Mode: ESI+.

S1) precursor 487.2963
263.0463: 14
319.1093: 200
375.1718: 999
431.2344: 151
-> Tentatively CC(C)(C)c1cc2c(c(C(C)(C)C)c1)OP(=O)(O)Oc1c(cc(C(C)(C)C)cc1C(C)(C)C)C2 (C29H43O4P, [M+H]+). Estimated probability 0.54. tR 343 s.
Possible structures for C29H43O4P [M+H]+ (probability): 54% CC(C)(C)c1cc2c(c(C(C)(C)C)c1)OP(=O)(O)Oc1c(cc(C(C)(C)C)cc1C(C)(C)C)C2; 4% CC(C)(C)c1ccc2c(C(C)(C)C)c1Cc1c(C(C)(C)C)ccc(c1C(C)(C)C)OP(=O)(O)O2; 4% COP1(=O)Oc2c(cc(C(C)(C)C)cc2C(C)(C)C)-c2cc(C(C)(C)C)cc(C(C)(C)C)c2O1; 4% CC(C)(C)c1cc2c(c(C(C)(C)C)c1)Cc1c(cc(C(C)(C)C)cc1C(C)(C)C)OP(=O)(O)O2; 34% something else
Fragment ions: 319.1093 C17H20O4P+ (C12H24 lost); 375.1718 C21H28O4P+ (C8H16 lost); 431.2344 C25H36O4P+ (C4H8 lost)

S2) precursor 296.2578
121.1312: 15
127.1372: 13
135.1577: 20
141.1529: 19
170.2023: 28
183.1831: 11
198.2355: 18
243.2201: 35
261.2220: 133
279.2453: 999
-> Ion formula probably C18H34NO2+. Some main peaks are unassigned, so the spectrum may be mixed. tR 345 s.

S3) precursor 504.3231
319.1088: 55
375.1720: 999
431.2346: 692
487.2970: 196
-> Ion formula probably C29H47NO4P+. Estimated probability 0.59. tR 345 s.
Possible structures for C29H43O4P [M+NH4]+ (probability): 47% CC(C)(C)c1cc2c(c(C(C)(C)C)c1)OP(=O)(O)Oc1c(cc(C(C)(C)C)cc1C(C)(C)C)C2; 53% something else
Fragment ions: 319.1088 C17H20O4P+ (C12H27N lost); 375.1720 C21H28O4P+ (C8H19N lost); 431.2346 C25H36O4P+ (C4H11N lost); 487.2970 C29H44O4P+ (NH3 lost)

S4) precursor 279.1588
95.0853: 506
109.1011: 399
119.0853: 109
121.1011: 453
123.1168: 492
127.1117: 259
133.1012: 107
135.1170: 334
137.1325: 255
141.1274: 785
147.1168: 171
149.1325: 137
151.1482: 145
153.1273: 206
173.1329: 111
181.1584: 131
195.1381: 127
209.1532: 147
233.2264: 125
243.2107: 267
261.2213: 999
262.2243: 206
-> C16H23O4+; most likely C16H22O4 as [M+H]+. No structure assigned. Estimated probability 0.95. tR 347 s.
Possible structures for C16H22O4 [M+H]+ (probability): 11% Dibutyl phthalate, CCCCOC(=O)c1ccccc1C(=O)OCCCC; 4% Diisobutyl phthalate, CC(C)COC(=O)c1ccccc1C(=O)OCC(C)C; 85% something else
Fragment ions: 95.0853 C7H11+ (C9H12O4 lost); 109.1011 C8H13+ (C8H10O4 lost); 119.0853 C9H11+ (C7H12O4 lost); 121.1011 C9H13+ (C7H10O4 lost); 123.1168 C9H15+ (C7H8O4 lost); 127.1117 C8H15O+ (C8H8O3 lost); 133.1012 C10H13+ (C6H10O4 lost); 135.1170 C10H15+ (C6H8O4 lost); 137.1325 C10H17+ (C6H6O4 lost); 141.1274 C9H17O+ (C7H6O3 lost); 147.1168 C11H15+ (C5H8O4 lost); 149.1325 C11H17+ (C5H6O4 lost); 151.1482 C11H19+ (C5H4O4 lost); 153.1273 C10H17O+ (C6H6O3 lost); 173.1329 C13H17+ (C3H6O4 lost); 181.1584 C12H21O+ (C4H2O3 lost); 195.1381 C12H19O2+ (C4H4O2 lost); 209.1532 C13H21O2+ (C3H2O2 lost)

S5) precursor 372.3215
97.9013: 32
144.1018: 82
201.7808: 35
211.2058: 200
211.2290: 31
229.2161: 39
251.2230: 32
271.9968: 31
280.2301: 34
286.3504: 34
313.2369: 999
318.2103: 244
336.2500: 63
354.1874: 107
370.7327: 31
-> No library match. Tentative formulas, best first: C20H42N3O3+ (score 0.30, explains 47%). Low-mass fragments fit 144.1018 C7H14NO2+. tR 350 s.

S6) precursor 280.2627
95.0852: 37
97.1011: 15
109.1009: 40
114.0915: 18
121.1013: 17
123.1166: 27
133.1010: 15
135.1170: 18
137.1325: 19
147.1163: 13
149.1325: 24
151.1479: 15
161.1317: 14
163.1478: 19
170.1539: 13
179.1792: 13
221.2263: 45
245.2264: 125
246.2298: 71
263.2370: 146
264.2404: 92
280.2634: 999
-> Tentatively the lipid FA 18:2 amide (C18H33NO, [M+H]+). Estimated probability 0.70. tR 352 s.
Fragment ions: 95.0852 C7H11+ (C11H23NO lost); 97.1011 C7H13+ (C11H21NO lost); 109.1009 C8H13+ (C10H21NO lost); 114.0915 C6H12NO+ (C12H22 lost); 121.1013 C9H13+ (C9H21NO lost); 123.1166 C9H15+ (C9H19NO lost); 133.1010 C10H13+ (C8H21NO lost); 135.1170 C10H15+ (C8H19NO lost); 137.1325 C10H17+ (C8H17NO lost); 147.1163 C11H15+ (C7H19NO lost); 149.1325 C11H17+ (C7H17NO lost); 151.1479 C11H19+ (C7H15NO lost); 163.1478 C12H19+ (C6H15NO lost); 170.1539 C10H20NO+ (C8H14 lost); 179.1792 C13H23+ (C5H11NO lost); 221.2263 C16H29+ (C2H5NO lost); 245.2264 C18H29+ (H2O + NH3 lost); 263.2370 C18H31O+ (NH3 lost); 280.2634 C18H34NO+ (precursor)

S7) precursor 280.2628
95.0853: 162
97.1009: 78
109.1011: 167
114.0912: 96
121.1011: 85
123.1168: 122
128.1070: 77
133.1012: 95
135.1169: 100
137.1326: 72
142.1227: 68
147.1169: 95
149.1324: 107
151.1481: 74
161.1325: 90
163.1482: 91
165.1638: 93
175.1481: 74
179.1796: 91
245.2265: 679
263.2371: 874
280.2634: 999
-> Tentatively the lipid FA 18:2 amide (C18H33NO, [M+H]+). Estimated probability 0.69. tR 355 s.
Fragment ions: 95.0853 C7H11+ (C11H23NO lost); 97.1009 C7H13+ (C11H21NO lost); 109.1011 C8H13+ (C10H21NO lost); 114.0912 C6H12NO+ (C12H22 lost); 121.1011 C9H13+ (C9H21NO lost); 123.1168 C9H15+ (C9H19NO lost); 128.1070 C7H14NO+ (C11H20 lost); 133.1012 C10H13+ (C8H21NO lost); 135.1169 C10H15+ (C8H19NO lost); 137.1326 C10H17+ (C8H17NO lost); 142.1227 C8H16NO+ (C10H18 lost); 147.1169 C11H15+ (C7H19NO lost); 149.1324 C11H17+ (C7H17NO lost); 151.1481 C11H19+ (C7H15NO lost); 163.1482 C12H19+ (C6H15NO lost); 165.1638 C12H21+ (C6H13NO lost); 179.1796 C13H23+ (C5H11NO lost); 245.2265 C18H29+ (H2O + NH3 lost); 263.2371 C18H31O+ (NH3 lost); 280.2634 C18H34NO+ (precursor)

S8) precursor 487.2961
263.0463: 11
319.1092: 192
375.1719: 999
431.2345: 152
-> Tentatively CC(C)(C)c1cc2c(c(C(C)(C)C)c1)OP(=O)(O)Oc1c(cc(C(C)(C)C)cc1C(C)(C)C)C2 (C29H43O4P, [M+H]+). Likely class: Organic phosphoric acids and derivatives. Estimated probability 0.54. tR 361 s.
Possible structures for C29H43O4P [M+H]+ (probability): 54% CC(C)(C)c1cc2c(c(C(C)(C)C)c1)OP(=O)(O)Oc1c(cc(C(C)(C)C)cc1C(C)(C)C)C2; 4% CC(C)(C)c1ccc2c(C(C)(C)C)c1Cc1c(C(C)(C)C)ccc(c1C(C)(C)C)OP(=O)(O)O2; 4% COP1(=O)Oc2c(cc(C(C)(C)C)cc2C(C)(C)C)-c2cc(C(C)(C)C)cc(C(C)(C)C)c2O1; 4% CC(C)(C)c1cc2c(c(C(C)(C)C)c1)Cc1c(cc(C(C)(C)C)cc1C(C)(C)C)OP(=O)(O)O2; 34% something else
Fragment ions: 319.1092 C17H20O4P+ (C12H24 lost); 375.1719 C21H28O4P+ (C8H16 lost); 431.2345 C25H36O4P+ (C4H8 lost)

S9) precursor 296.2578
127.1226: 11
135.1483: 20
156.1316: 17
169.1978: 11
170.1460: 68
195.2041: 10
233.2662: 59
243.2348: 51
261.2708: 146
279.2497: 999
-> Ion formula probably C18H34NO2+. Some main peaks are unassigned, so the spectrum may be mixed. tR 364 s.

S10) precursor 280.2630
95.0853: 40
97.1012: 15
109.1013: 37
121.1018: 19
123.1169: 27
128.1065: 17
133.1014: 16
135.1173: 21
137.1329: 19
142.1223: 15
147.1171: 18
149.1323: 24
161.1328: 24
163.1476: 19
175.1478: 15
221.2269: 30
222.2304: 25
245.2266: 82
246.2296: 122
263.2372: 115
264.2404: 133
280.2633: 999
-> Ion formula probably C18H34NO+. Estimated probability 0.60. tR 365 s.
Fragment ions: 95.0853 C7H11+ (C11H23NO lost); 97.1012 C7H13+ (C11H21NO lost); 109.1013 C8H13+ (C10H21NO lost); 121.1018 C9H13+ (C9H21NO lost); 123.1169 C9H15+ (C9H19NO lost); 128.1065 C7H14NO+ (C11H20 lost); 133.1014 C10H13+ (C8H21NO lost); 135.1173 C10H15+ (C8H19NO lost); 137.1329 C10H17+ (C8H17NO lost); 142.1223 C8H16NO+ (C10H18 lost); 147.1171 C11H15+ (C7H19NO lost); 149.1323 C11H17+ (C7H17NO lost); 163.1476 C12H19+ (C6H15NO lost); 221.2269 C16H29+ (C2H5NO lost); 245.2266 C18H29+ (H2O + NH3 lost); 263.2372 C18H31O+ (NH3 lost); 280.2633 C18H34NO+ (precursor)

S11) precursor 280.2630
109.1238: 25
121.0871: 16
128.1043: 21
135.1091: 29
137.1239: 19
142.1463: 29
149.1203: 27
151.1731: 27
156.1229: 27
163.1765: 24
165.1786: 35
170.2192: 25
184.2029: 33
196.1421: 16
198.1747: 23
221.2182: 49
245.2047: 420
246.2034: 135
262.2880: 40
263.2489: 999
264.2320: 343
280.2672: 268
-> Ion formula C18H34NO+; adduct and structure open. This scan alone may not settle the call. Some main peaks are unassigned, so the spectrum may be mixed. tR 366 s.

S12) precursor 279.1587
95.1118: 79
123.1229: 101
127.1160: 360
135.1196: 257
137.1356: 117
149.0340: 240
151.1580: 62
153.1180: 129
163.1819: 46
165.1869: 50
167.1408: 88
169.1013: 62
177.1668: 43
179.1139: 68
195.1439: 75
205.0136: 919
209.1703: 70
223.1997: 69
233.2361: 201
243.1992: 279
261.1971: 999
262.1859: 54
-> Ion formula C16H23O4+; adduct and structure open. This scan alone may not settle the call. Some main peaks are unassigned, so the spectrum may be mixed. tR 372 s.

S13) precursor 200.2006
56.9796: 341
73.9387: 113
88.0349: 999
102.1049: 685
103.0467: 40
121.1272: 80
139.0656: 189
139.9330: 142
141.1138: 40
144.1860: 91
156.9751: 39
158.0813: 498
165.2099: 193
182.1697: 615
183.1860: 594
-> Ion formula probably C12H26NO+. Some main peaks are unassigned, so the spectrum may be mixed. tR 372 s.

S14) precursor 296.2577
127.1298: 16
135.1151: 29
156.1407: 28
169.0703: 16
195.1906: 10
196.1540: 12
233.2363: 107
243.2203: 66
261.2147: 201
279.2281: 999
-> Ion formula probably C18H34NO2+. tR 373 s.

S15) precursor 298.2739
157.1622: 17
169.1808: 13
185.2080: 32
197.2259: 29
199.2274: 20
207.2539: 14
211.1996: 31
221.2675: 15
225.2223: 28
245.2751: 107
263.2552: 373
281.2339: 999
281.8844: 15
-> Ion formula C18H36NO2+; adduct and structure open. tR 378 s.

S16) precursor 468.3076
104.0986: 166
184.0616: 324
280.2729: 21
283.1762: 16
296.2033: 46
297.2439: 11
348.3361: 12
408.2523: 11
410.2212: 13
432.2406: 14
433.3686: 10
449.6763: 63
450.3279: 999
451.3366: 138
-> Ion formula C22H47NO7P+; adduct and structure open. This scan alone may not settle the call. Some main peaks are unassigned, so the spectrum may be mixed. tR 379 s.

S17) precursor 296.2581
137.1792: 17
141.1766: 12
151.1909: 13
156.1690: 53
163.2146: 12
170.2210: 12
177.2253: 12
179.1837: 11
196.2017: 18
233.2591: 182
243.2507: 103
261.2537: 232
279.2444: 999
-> Ion formula C18H34NO2+; adduct and structure open. This scan alone may not settle the call. Some main peaks are unassigned, so the spectrum may be mixed. tR 385 s.

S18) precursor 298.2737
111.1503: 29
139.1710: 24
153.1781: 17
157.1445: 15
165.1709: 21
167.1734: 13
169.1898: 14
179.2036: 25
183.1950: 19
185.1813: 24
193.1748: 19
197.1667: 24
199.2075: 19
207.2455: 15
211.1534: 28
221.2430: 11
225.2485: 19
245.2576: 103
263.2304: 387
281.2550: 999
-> Ion formula probably C18H36NO2+. Some main peaks are unassigned, so the spectrum may be mixed. tR 388 s.

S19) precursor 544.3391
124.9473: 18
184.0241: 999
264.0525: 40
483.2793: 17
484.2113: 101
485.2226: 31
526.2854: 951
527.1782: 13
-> Ion formula C28H51NO7P+; adduct and structure open. This scan alone may not settle the call. Some main peaks are unassigned, so the spectrum may be mixed. tR 388 s.

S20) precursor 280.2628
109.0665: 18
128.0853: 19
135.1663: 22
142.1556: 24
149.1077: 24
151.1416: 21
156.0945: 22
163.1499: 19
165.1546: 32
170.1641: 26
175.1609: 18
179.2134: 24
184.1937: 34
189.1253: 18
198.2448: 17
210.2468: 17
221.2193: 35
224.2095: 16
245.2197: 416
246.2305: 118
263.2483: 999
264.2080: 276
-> Ion formula probably C18H34NO+. Some main peaks are unassigned, so the spectrum may be mixed. tR 399 s.

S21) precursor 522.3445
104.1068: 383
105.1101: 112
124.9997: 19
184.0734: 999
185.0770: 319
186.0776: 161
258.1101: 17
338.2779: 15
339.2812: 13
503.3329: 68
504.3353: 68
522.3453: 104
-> Tentatively the lipid LPC 18:2 (C26H50NO7P, [M+H]+). What was isolated is the M+2 isotope of that ion. Estimated probability 0.66. tR 405 s.

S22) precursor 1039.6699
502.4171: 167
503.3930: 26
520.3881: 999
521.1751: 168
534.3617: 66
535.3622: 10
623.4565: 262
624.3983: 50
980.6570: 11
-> Ion formula probably C52H101N2O14P2+. This scan alone may not settle the call. Some main peaks are unassigned, so the spectrum may be mixed. tR 406 s.

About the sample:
Organism or sample type: Homo sapiens
Study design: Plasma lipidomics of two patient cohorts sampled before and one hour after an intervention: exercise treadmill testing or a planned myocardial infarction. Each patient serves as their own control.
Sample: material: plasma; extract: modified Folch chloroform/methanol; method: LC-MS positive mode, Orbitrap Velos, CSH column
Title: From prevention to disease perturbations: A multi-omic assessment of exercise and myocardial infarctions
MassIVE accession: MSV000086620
